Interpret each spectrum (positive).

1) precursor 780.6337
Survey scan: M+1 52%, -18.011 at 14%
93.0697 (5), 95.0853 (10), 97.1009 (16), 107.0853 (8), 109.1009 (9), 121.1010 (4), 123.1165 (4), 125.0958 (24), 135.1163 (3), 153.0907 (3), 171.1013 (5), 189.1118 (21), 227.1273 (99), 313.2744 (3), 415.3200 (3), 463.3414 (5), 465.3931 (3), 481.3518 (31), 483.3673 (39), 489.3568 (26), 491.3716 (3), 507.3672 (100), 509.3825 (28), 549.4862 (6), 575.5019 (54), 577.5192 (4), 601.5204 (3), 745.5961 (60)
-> Best ion formula, uncertain: C46H86NO8+. Retention time: 519 s. CE 35.
Peaks:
  93.0697 = C7H9+
  95.0853 = C7H11+
  97.1009 = C7H13+
  107.0853 = C8H11+
  109.1009 = C8H13+
  121.1010 = C9H13+
  123.1165 = C9H15+
  125.0958 = C8H13O+
  171.1013 = C9H15O3+
  189.1118 = C9H17O4+
  227.1273 = C12H19O4+
  463.3414 = C28H47O5+
  481.3518 = C28H49O6+
  483.3673 = C28H51O6+
  507.3672 = C30H51O6+
  509.3825 = C30H53O6+
  549.4862 = C35H65O4+
  575.5019 = C37H67O4+
  745.5961 = C46H81O7+ (H2O + NH3 lost)

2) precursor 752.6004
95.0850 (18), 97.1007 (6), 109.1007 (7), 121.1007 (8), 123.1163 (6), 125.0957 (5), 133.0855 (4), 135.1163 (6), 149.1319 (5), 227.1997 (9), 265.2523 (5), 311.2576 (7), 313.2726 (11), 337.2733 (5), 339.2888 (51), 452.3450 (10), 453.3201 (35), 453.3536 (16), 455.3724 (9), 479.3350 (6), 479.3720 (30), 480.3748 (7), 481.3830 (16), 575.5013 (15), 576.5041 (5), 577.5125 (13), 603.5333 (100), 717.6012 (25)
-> Best ion formula, uncertain: C44H82NO8+. The spectrum may be mixed. Retention time: 521 s. CE 35.
Peaks:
  95.0850 = C7H11+
  97.1007 = C7H13+
  109.1007 = C8H13+
  121.1007 = C9H13+
  123.1163 = C9H15+
  125.0957 = C8H13O+
  135.1163 = C10H15+
  149.1319 = C11H17+
  227.1997 = C14H27O2+
  265.2523 = C18H33O+
  311.2576 = C19H35O3+
  313.2726 = C19H37O3+
  337.2733 = C21H37O3+
  339.2888 = C21H39O3+
  453.3201 = C26H45O6+
  455.3724 = C27H51O5+
  479.3350 = C28H47O6+
  479.3720 = C29H51O5+
  575.5013 = C37H67O4+
  603.5333 = C39H71O4+

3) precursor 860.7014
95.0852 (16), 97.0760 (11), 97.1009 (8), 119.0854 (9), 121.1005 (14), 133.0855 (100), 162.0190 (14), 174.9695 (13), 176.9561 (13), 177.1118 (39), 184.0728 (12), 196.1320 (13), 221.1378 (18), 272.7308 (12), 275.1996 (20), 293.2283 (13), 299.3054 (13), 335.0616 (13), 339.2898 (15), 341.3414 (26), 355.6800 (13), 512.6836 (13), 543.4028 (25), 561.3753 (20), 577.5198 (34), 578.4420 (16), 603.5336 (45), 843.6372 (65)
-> By mass alone: 133.0855 C6H13O3+, 121.1005 C9H13+, 119.0854 C9H11+, 97.1009 C7H13+, 97.0760 C5H9N2+, 95.0852 C7H11+. Retention time: 518 s. CE 35.

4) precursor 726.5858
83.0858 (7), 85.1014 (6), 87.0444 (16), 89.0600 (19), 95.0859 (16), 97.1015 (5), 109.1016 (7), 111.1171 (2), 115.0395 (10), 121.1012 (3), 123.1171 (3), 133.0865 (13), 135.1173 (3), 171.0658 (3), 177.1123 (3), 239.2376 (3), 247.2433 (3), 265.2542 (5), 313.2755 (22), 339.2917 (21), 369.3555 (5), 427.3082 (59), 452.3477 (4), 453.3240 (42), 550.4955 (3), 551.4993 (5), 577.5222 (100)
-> Ion formula C42H80NO8+; adduct and structure open. The spectrum may be mixed. Retention time: 522 s. CE 35.

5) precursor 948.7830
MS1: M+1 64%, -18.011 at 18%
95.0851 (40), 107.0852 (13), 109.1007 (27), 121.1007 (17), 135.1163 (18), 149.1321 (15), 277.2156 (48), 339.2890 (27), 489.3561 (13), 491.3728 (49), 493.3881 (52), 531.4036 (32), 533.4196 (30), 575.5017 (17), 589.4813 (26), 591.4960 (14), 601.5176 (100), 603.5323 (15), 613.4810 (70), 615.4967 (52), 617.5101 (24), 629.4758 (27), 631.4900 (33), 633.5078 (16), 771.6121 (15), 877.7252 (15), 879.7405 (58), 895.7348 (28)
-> Best ion formula, uncertain: C57H106NO9+. Retention time: 520 s. CE 35.
Peaks:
  95.0851 = C7H11+
  107.0852 = C8H11+
  109.1007 = C8H13+
  121.1007 = C9H13+
  135.1163 = C10H15+
  149.1321 = C11H17+
  277.2156 = C18H29O2+
  339.2890 = C21H39O3+
  489.3561 = C30H49O5+
  491.3728 = C30H51O5+
  493.3881 = C30H53O5+
  531.4036 = C33H55O5+
  533.4196 = C33H57O5+
  575.5017 = C37H67O4+
  589.4813 = C37H65O5+
  591.4960 = C37H67O5+
  601.5176 = C39H69O4+
  603.5323 = C39H71O4+
  615.4967 = C39H67O5+
  617.5101 = C39H69O5+
  631.4900 = C39H67O6+
  633.5078 = C39H69O6+
  877.7252 = C57H97O6+ (H9NO3 lost)
  895.7348 = C57H99O7+ (2 H2O + NH3 lost)

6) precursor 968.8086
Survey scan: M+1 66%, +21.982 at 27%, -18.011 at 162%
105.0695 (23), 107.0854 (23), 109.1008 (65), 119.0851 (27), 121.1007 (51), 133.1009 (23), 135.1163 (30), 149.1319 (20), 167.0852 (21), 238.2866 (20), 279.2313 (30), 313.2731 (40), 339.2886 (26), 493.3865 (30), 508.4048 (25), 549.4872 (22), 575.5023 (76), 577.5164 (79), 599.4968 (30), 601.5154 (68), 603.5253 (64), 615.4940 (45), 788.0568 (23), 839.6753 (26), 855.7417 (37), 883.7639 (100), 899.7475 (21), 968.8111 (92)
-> By mass alone: 149.1319 C11H17+, 135.1163 C10H15+, 133.1009 C10H13+, 121.1007 C9H13+, 119.0851 C9H11+, 109.1008 C8H13+, 107.0854 C8H11+, 105.0695 C8H9+. Retention time: 522 s. CE 35.

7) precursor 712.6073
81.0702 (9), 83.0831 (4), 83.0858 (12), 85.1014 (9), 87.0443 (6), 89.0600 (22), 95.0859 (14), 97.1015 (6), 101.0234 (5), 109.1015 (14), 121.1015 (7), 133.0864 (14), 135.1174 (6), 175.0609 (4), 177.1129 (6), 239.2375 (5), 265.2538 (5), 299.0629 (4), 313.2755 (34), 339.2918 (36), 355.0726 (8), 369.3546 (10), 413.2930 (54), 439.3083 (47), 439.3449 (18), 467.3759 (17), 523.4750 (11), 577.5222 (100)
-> Best ion formula, uncertain: C42H82NO7+. The spectrum may be mixed. Retention time: 520 s. CE 35.

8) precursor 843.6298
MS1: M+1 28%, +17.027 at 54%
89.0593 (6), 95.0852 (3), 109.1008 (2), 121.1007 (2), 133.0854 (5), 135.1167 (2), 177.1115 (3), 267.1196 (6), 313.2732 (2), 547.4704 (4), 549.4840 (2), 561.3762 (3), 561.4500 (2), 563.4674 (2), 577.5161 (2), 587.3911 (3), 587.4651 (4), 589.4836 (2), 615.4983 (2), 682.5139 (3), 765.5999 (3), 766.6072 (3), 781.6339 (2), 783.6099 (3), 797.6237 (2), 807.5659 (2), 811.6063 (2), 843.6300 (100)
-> Best ion formula, uncertain: C49H88NaO9+. Retention time: 520 s. CE 35.
Peaks:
  95.0852 = C7H11+
  109.1008 = C8H13+
  121.1007 = C9H13+
  135.1167 = C10H15+
  267.1196 = C12H20NaO5+
  313.2732 = C19H37O3+
  547.4704 = C35H63O4+
  561.4500 = C35H61O5+
  563.4674 = C35H63O5+
  587.3911 = C33H56NaO7+
  587.4651 = C37H63O5+
  615.4983 = C39H67O5+
  682.5139 = C41H71NaO6+•
  797.6237 = C48H86NaO7+ (CH2O2 lost)
  811.6063 = C48H84NaO8+ (CH4O lost)
  843.6300 = C49H88NaO9+ precursor

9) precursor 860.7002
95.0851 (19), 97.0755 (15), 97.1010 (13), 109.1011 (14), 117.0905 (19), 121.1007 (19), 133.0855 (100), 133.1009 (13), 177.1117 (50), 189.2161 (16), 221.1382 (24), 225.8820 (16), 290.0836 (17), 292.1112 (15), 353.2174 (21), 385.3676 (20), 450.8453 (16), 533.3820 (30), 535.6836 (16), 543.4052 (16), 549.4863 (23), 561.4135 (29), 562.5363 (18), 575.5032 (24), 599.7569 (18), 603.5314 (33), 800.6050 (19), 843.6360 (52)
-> By mass alone: 133.1009 C10H13+, 133.0855 C6H13O3+, 121.1007 C9H13+, 117.0905 C6H13O2+, 109.1011 C8H13+, 97.1010 C7H13+, 97.0755 C5H9N2+, 95.0851 C7H11+. The spectrum may be mixed. Retention time: 521 s. CE 35.

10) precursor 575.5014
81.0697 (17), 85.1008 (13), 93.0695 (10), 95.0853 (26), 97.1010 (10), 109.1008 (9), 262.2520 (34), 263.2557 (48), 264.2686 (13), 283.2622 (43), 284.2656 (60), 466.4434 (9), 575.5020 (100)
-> Best ion formula, uncertain: C37H67O4+. A better scan would help confirm this. Retention time: 517 s. CE 35.

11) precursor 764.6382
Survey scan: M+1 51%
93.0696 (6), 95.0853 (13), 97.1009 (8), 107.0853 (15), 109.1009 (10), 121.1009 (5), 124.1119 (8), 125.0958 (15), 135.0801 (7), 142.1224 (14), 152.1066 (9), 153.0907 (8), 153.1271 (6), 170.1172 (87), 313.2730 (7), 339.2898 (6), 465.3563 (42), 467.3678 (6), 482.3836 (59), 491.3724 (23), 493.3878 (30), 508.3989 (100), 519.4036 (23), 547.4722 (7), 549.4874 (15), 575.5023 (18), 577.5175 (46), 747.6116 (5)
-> C46H86NO7+; most likely C46H85NO7 as [M+H]+. No structure assigned. Likely class: Glycerolipids. Retention time: 520 s. CE 35.
Possible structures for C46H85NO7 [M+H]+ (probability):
  CCCCCCCCC=CCCCCCCCC(=O)OC(COC(=O)CCCCCCCCCCCCCCC)COC(=O)CCCCCCCC(N)=O (in silico) (8%)
  CCCCCCCCC=CCCCCCCCC(=O)OCC(COC(=O)CCCCCCCCCCCCCCC)OC(=O)CCCCCCCC(N)=O (in silico) (5%)
  CCCCCCCCC=CCCCCCCCC(=O)OCC(COC(=O)CCCCCCCC(N)=O)OC(=O)CCCCCCCCCCCCCCC (in silico) (3%)
  something else (84%)
Peaks:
  93.0696 = C7H9+
  95.0853 = C7H11+
  97.1009 = C7H13+
  107.0853 = C8H11+
  109.1009 = C8H13+
  121.1009 = C9H13+
  124.1119 = C8H14N+
  125.0958 = C8H13O+
  135.0801 = C9H11O+
  142.1224 = C8H16NO+
  152.1066 = C9H14NO+
  153.0907 = C9H13O2+
  153.1271 = C10H17O+
  170.1172 = C9H16NO2+
  313.2730 = C19H37O3+
  465.3563 = C28H49O5+
  482.3836 = C28H52NO5+
  491.3724 = C30H51O5+
  493.3878 = C30H53O5+
  508.3989 = C30H54NO5+
  519.4036 = C32H55O5+
  547.4722 = C35H63O4+
  549.4874 = C35H65O4+
  575.5023 = C37H67O4+
  577.5175 = C37H69O4+
  747.6116 = C46H83O7+ (NH3 lost)

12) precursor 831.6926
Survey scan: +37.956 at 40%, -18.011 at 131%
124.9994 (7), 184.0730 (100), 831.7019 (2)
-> C47H96N2O7P+; most likely C47H95N2O7P as [M+H]+. No structure assigned. Retention time: 520 s. CE 35.
Peaks:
  124.9994 = C2H6O4P+
  184.0730 = C5H15NO4P+
  831.7019 = C47H96N2O7P+ precursor

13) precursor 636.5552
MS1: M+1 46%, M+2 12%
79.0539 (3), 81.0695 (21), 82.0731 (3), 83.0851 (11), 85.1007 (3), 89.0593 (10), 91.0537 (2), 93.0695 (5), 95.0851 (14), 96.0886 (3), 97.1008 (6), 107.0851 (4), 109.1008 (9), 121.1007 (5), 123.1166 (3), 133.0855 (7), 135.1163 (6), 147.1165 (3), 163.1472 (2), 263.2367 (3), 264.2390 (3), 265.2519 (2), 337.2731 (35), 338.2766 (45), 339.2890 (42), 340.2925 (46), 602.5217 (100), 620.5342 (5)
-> Ion formula C39H74NO5+; adduct and structure open. Retention time: 517 s. CE 35.

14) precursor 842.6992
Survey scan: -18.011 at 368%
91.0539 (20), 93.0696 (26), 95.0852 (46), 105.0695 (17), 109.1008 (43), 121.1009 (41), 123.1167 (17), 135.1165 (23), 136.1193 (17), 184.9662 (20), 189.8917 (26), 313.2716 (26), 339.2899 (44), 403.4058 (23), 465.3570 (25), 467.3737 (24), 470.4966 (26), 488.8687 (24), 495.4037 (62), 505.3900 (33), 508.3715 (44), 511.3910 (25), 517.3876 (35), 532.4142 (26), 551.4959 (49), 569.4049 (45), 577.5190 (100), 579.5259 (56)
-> By mass alone: 135.1165 C10H15+, 123.1167 C9H15+, 121.1009 C9H13+, 109.1008 C8H13+, 105.0695 C8H9+, 95.0852 C7H11+, 93.0696 C7H9+, 91.0539 C7H7+. Retention time: 520 s. CE 35.

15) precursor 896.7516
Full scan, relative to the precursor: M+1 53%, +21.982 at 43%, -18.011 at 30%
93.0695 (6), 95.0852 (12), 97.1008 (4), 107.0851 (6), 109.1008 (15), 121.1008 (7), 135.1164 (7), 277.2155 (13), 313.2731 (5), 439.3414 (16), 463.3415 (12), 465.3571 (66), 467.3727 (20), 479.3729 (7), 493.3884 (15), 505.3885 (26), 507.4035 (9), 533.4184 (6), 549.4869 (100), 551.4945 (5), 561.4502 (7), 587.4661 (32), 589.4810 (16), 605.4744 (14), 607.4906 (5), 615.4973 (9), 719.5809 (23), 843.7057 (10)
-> By mass alone: 135.1164 C10H15+, 121.1008 C9H13+, 109.1008 C8H13+, 107.0851 C8H11+, 95.0852 C7H11+, 93.0695 C7H9+. Retention time: 522 s. CE 35.

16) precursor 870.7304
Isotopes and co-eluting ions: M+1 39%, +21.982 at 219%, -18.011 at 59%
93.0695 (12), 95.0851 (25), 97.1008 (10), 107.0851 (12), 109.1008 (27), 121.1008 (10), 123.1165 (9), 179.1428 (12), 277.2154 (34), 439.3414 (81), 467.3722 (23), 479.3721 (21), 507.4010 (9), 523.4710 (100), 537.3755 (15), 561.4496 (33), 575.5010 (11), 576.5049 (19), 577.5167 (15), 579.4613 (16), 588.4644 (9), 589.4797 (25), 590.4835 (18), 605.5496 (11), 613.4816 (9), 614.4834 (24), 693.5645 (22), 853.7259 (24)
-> By mass alone: 123.1165 C9H15+, 121.1008 C9H13+, 109.1008 C8H13+, 107.0851 C8H11+, 97.1008 C7H13+, 95.0851 C7H11+, 93.0695 C7H9+. Retention time: 522 s. CE 35.

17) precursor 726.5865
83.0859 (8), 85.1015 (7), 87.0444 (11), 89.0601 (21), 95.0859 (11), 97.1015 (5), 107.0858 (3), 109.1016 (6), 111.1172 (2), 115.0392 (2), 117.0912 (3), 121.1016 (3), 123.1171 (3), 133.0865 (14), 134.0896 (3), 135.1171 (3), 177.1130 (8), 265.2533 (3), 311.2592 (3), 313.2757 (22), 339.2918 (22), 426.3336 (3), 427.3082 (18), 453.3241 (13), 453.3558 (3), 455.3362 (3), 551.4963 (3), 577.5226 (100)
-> Ion formula C42H80NO8+; adduct and structure open. The spectrum may be mixed. Retention time: 519 s. CE 35.

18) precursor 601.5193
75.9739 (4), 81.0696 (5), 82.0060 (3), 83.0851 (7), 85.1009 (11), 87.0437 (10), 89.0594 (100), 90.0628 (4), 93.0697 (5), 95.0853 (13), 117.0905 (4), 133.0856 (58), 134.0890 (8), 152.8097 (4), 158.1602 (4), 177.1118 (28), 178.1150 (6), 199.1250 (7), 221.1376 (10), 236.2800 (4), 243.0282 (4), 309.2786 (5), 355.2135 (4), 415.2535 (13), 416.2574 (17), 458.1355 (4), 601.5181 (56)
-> Best ion formula, uncertain: C39H69O4+. Another ion of the same compound would help confirm this. The spectrum may be mixed. Retention time: 519 s. CE 35.
Peaks:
  81.0696 = C6H9+
  83.0851 = C6H11+
  85.1009 = C6H13+
  87.0437 = C4H7O2+
  93.0697 = C7H9+
  95.0853 = C7H11+
  117.0905 = C6H13O2+
  309.2786 = C20H37O2+
  601.5181 = C39H69O4+ precursor

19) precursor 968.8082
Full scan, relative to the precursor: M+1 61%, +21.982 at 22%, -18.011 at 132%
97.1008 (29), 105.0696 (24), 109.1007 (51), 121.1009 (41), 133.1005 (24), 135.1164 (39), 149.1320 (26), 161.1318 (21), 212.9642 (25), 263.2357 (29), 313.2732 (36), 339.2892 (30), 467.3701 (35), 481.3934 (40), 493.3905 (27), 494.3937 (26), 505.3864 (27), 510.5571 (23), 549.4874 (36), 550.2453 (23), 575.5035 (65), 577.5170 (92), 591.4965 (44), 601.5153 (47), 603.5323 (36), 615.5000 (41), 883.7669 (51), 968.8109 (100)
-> By mass alone: 161.1318 C12H17+, 149.1320 C11H17+, 135.1164 C10H15+, 133.1005 C10H13+, 121.1009 C9H13+, 109.1007 C8H13+, 105.0696 C8H9+, 97.1008 C7H13+. Retention time: 519 s. CE 35.

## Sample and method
Mass spectrometer: Obitrap ID-X Tribrid
Sample: method: reversed-phase C18, positive ESI, lipidomics; run type: pooled QC; material: Bone
Project: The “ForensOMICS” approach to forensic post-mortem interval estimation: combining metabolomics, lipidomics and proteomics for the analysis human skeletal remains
